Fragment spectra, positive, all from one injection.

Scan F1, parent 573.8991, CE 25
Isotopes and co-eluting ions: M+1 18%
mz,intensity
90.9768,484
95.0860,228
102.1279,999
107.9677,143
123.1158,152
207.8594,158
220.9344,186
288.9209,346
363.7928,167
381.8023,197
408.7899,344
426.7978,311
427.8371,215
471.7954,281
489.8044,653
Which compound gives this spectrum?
Reads as inorganic or metal-containing ion. Confidence 0.80. Retention 333 s.

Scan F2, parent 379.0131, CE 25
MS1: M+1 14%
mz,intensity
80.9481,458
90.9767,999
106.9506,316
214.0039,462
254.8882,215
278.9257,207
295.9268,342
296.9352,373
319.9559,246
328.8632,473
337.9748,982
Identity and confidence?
Reads as inorganic or metal-containing ion. Confidence 0.80. Retention 333 s.

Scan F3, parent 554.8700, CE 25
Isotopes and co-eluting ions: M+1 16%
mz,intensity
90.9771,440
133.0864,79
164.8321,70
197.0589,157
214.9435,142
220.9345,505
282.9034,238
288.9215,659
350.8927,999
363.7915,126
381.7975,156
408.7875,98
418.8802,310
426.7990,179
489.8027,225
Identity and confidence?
Reads as inorganic or metal-containing ion. Confidence 0.80. Retention 334 s.

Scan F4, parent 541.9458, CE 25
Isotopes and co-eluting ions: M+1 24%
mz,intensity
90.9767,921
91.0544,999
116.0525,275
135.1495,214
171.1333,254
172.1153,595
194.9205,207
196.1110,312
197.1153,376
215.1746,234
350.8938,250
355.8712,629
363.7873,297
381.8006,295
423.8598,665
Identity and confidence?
Reads as inorganic or metal-containing ion. This scan alone may not settle the call. Confidence 0.78. Retention 334 s.

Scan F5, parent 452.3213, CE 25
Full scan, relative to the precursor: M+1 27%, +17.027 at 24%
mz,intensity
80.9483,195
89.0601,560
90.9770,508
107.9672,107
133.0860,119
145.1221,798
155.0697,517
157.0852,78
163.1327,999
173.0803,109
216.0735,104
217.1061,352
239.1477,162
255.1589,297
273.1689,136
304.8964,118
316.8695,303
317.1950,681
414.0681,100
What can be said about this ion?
[M+NH4]+ of C22H42O8; probably Bis[2-(2-butoxyethoxy)ethyl] hexandioate, CCCCOCCOCCOC(=O)CCCCC(=O)OCCOCCOCCCC or a near isomer. Confidence 0.88. Retention 334 s.
Candidates for C22H42O8 [M+NH4]+, with the chance of each: Bis[2-(2-butoxyethoxy)ethyl] hexandioate, CCCCOCCOCCOC(=O)CCCCC(=O)OCCOCCOCCCC: 0.34 | bis[2-(2-butoxyethoxy)ethyl] 2-propylpropanedioate, CCCCOCCOCCOC(=O)C(CCC)C(=O)OCCOCCOCCCC: 0.04 | bis[2-[2-(2-methylpropoxy)ethoxy]ethyl] hexanedioate, CC(C)COCCOCCOC(=O)CCCCC(=O)OCCOCCOCC(C)C: 0.04 | bis[2-(2-butoxyethoxy)ethyl] 3-methylpentanedioate, CCCCOCCOCCOC(=O)CC(C)CC(=O)OCCOCCOCCCC: 0.03 | not listed: 0.55

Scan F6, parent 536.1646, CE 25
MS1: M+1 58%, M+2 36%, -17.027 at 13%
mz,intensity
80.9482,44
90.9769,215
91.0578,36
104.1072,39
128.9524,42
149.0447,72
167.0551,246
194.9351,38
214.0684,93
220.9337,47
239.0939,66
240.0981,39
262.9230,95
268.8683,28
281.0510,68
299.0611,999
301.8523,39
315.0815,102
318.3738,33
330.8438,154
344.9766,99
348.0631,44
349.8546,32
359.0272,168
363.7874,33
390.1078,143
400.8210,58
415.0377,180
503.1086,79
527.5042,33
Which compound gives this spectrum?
Reads as siloxane background ion. Confidence 0.95. Retention 335 s.

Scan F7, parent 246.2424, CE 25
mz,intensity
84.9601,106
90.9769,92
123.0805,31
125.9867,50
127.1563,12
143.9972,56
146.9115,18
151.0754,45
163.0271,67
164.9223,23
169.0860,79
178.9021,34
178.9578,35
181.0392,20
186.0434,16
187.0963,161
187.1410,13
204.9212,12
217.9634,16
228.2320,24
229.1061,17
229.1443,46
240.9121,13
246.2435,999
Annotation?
Best ion formula, uncertain: C14H32NO2+. This spectrum alone may not be enough to confirm it. The spectrum may be mixed. Retention 335 s.

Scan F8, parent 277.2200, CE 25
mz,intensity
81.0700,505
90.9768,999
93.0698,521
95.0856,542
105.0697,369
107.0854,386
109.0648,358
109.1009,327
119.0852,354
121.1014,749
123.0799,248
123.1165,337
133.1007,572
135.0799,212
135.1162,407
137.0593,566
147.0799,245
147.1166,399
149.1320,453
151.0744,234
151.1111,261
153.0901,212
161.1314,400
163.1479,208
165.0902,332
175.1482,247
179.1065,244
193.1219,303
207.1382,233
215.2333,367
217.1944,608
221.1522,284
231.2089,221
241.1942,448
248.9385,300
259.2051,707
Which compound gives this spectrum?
No formula scored well. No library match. Retention 337 s.

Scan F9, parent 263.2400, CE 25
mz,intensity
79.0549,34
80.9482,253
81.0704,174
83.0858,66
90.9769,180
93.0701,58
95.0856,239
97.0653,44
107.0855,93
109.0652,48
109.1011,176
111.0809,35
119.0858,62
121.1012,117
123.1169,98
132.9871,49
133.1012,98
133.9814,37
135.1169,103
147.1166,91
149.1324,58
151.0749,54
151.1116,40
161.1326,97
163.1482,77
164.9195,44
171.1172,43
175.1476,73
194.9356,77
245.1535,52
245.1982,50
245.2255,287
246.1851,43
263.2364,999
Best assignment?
No formula scored well. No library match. Retention 337 s.

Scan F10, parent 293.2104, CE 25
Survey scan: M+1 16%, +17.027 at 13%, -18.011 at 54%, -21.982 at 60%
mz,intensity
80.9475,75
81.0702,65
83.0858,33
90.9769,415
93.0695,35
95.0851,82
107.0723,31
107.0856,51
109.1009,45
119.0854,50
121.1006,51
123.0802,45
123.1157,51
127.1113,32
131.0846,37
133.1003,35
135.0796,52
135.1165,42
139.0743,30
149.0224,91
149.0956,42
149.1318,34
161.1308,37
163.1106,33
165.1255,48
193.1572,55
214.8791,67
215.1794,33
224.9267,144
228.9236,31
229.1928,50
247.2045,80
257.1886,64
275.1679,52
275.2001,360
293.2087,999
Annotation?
Neutral losses: H2O to 275.2001. Low-mass fragments fit 119.0854 C9H11+, 109.1009 C8H13+, 107.0856 C8H11+, 95.0851 C7H11+, 81.0702 C6H9+. No formula scored well. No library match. Retention 339 s.

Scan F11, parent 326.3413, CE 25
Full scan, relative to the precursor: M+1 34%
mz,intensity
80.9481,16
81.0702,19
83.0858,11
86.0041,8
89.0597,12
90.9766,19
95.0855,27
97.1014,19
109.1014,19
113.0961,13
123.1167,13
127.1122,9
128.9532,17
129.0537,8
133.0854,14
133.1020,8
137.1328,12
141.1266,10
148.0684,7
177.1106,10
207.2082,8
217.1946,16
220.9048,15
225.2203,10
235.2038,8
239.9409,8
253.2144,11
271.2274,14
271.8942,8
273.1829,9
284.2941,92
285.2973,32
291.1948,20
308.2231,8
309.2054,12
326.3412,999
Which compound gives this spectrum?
Neutral losses: C3H6 to 284.2941. Best ion formula, uncertain: C21H44NO+. This scan alone may not settle the call. Confidence 0.76. Retention 339 s.

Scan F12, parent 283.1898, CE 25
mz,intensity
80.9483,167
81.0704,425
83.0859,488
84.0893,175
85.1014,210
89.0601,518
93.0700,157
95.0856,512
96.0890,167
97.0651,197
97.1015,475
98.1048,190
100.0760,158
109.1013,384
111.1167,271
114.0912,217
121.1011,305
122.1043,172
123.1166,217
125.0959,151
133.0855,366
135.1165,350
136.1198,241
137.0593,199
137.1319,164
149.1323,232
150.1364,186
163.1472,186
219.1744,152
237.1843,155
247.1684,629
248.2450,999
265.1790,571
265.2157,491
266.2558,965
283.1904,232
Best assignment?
Neutral losses: H2O to 265.1790, 2 H2O to 247.1684. Best ion formula, uncertain: C16H27O4+. Confidence 0.69. The spectrum may be mixed. Retention 339 s.

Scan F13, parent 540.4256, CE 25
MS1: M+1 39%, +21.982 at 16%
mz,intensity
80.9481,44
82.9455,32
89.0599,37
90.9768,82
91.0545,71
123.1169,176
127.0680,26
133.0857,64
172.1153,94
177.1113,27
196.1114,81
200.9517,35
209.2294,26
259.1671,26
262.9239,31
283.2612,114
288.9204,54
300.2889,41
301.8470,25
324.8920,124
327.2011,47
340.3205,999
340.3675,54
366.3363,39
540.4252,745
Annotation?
Low-mass fragments fit 133.0857 C6H13O3+, 123.1169 C9H15+, 91.0545 C7H7+. Ranked ion formulas (unconfirmed): C31H58NO6+ (score 0.49, explains 44%). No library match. Retention 340 s.

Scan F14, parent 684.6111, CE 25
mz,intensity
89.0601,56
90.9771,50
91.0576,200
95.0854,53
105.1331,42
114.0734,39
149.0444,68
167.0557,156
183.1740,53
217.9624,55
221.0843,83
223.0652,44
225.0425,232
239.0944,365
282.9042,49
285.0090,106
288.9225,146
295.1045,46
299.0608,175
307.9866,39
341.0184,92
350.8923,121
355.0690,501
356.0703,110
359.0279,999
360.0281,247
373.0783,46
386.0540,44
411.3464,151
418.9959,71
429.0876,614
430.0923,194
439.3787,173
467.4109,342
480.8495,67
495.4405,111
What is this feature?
Reads as siloxane background ion. Confidence 0.95. The spectrum may be mixed. Retention 342 s.

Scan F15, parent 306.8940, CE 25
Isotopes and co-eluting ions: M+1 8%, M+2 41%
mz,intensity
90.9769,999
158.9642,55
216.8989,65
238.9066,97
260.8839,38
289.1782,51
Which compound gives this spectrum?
Reads as inorganic or metal-containing ion. Confidence 0.80. Retention 344 s.

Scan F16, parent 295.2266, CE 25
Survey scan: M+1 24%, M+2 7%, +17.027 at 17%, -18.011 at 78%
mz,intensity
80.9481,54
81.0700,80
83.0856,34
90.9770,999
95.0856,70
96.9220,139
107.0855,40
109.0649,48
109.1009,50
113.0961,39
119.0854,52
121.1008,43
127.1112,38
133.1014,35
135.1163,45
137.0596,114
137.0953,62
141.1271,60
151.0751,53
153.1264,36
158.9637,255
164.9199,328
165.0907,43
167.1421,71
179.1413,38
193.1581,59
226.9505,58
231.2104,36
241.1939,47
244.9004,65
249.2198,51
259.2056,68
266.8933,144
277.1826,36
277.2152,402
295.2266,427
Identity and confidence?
Likely formula C18H30O3 ([M+H]+, ion C18H31O3+). Much of the strong signal is not assigned to this ion. Retention 346 s.

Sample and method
Source: Homo sapiens
Instrument: ABI Sciex 6600 TripleTOF
Study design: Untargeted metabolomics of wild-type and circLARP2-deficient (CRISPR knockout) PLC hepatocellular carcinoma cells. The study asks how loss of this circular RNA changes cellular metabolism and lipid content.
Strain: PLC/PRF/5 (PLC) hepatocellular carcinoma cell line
Genotype: circLARP2 knockout
Material: Cultured cells
Sample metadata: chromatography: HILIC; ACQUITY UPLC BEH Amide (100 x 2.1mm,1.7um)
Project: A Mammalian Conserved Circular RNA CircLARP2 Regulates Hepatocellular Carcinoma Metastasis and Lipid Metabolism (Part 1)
